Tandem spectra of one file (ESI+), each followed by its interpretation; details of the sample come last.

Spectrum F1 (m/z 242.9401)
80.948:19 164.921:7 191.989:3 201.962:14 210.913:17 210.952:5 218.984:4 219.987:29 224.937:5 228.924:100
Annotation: Reads as inorganic or metal-containing ion. Estimated probability 0.80. Eluted at 0.8 min.

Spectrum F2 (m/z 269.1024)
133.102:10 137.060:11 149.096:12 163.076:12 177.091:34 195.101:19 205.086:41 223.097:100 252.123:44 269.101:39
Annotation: C13H17O6+; most likely C13H16O6 as [M+H]+. No structure assigned. Estimated probability 0.87. Eluted at 3.6 min.
Peak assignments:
- 133.102 = C10H13+
- 137.060 = C8H9O2+
- 149.096 = C10H13O+
- 163.076 = C10H11O2+
- 177.091 = C11H13O2+
- 195.101 = C11H15O3+
- 205.086 = C12H13O3+
- 223.097 = C12H15O4+
- 269.101 = precursor

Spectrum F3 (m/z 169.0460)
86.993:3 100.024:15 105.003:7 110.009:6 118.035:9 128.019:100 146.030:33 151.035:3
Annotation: Likely magnesium adduct ion: MgC5H9N2O3+. Estimated probability 0.93. Eluted at 0.8 min.

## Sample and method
Source given for the study: environmental samples
MS platform: Q Exactive
Material: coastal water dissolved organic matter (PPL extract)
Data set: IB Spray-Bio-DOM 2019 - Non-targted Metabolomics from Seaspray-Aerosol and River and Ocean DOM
